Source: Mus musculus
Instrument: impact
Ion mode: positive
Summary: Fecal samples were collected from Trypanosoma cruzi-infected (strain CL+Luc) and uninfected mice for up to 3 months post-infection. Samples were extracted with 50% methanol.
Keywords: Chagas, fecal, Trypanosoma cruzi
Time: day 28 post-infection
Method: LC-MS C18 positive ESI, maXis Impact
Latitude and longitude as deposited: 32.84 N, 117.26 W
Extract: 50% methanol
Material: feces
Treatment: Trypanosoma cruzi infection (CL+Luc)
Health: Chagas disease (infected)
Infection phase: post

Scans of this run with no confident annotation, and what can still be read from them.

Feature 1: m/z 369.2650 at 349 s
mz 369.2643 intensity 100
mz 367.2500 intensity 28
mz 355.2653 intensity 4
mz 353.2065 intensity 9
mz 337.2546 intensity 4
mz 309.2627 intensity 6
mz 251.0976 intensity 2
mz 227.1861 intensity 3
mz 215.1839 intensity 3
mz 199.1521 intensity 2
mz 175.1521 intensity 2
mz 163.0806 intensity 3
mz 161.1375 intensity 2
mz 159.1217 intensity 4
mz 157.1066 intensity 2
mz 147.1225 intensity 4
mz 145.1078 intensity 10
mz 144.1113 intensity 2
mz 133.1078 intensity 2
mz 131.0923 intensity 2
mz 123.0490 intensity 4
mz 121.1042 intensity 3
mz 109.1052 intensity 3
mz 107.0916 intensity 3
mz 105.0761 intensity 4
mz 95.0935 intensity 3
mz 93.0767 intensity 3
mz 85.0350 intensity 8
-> Ion formula probably C21H37O5+. This scan alone may not settle the call.

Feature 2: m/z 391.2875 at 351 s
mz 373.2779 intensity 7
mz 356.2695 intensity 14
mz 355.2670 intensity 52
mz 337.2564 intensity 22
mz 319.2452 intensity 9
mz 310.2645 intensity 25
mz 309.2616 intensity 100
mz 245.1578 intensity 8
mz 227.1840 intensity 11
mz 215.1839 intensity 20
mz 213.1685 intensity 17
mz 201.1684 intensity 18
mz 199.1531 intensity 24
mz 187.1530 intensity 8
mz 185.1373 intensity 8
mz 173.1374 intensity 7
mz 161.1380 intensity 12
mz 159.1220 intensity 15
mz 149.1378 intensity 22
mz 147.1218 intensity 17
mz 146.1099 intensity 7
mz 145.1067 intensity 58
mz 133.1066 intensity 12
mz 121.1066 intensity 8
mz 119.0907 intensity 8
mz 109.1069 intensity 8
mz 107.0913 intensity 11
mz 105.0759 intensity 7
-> The ion is C24H39O4+. This scan alone may not settle the call. Some main peaks are unassigned, so the spectrum may be mixed.

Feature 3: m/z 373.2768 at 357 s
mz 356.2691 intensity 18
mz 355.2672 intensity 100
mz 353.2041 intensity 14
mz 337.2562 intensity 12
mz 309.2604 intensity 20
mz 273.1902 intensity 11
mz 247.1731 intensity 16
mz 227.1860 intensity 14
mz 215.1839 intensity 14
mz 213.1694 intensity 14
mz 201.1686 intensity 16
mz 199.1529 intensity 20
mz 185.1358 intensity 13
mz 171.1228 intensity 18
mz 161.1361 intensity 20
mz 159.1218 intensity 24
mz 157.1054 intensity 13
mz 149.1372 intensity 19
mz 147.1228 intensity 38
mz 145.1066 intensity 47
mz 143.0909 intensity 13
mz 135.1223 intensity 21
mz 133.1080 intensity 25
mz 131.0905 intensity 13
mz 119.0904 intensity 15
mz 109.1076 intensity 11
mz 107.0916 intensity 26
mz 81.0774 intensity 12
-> The ion is C24H37O3+. Some main peaks are unassigned, so the spectrum may be mixed.

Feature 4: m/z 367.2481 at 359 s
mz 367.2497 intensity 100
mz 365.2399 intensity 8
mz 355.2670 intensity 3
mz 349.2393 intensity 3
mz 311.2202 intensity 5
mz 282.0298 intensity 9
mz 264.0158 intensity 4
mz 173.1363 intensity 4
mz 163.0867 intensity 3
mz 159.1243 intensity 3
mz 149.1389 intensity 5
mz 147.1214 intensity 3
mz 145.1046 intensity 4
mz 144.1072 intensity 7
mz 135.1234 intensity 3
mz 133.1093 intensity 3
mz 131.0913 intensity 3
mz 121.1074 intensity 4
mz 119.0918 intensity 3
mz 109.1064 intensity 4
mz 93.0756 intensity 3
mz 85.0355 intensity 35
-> Ion formula probably C21H35O5+. This scan alone may not settle the call.

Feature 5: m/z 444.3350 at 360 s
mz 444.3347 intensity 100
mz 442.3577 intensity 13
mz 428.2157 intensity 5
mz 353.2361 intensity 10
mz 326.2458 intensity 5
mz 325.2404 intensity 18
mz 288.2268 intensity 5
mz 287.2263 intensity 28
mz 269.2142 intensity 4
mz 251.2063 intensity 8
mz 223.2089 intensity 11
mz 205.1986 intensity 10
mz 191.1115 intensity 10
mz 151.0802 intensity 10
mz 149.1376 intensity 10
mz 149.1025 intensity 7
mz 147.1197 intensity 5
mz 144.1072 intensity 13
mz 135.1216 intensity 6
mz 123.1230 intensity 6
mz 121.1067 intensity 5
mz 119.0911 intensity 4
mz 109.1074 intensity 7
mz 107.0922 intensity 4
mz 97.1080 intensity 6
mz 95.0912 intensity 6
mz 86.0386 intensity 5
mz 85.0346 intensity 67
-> Ion formula probably C24H46NO6+. Some main peaks are unassigned, so the spectrum may be mixed.

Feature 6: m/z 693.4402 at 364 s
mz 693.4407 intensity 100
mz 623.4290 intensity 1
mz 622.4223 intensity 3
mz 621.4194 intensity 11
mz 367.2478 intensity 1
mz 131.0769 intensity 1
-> C33H66NaO13+; most likely C33H66O13 as [M+Na]+. No structure assigned. Another ion of the same compound would help confirm this.

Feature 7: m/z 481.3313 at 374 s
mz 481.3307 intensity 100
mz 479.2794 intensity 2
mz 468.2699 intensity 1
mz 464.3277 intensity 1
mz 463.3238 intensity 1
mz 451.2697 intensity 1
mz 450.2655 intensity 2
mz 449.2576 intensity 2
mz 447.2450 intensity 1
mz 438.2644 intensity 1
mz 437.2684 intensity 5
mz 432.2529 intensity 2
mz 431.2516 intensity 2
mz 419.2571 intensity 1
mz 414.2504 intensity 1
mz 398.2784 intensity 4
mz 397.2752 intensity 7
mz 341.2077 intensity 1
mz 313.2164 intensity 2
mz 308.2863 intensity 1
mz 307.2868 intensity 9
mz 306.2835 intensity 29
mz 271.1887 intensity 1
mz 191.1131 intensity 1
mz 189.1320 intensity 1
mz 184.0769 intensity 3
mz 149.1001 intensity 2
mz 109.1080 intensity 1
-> Tentative formulas, best first: C26H45N2O6+, score 0.25. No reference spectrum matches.

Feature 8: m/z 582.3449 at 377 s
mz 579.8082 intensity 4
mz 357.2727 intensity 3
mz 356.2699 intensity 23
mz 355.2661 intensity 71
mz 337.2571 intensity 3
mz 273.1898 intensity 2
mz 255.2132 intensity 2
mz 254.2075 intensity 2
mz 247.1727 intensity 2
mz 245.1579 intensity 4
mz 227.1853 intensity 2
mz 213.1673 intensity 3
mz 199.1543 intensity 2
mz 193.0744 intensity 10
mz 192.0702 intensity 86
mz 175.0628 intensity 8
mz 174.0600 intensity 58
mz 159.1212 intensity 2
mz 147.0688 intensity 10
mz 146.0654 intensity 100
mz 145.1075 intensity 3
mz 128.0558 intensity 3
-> The ion is C34H48NO7+. This scan alone may not settle the call.
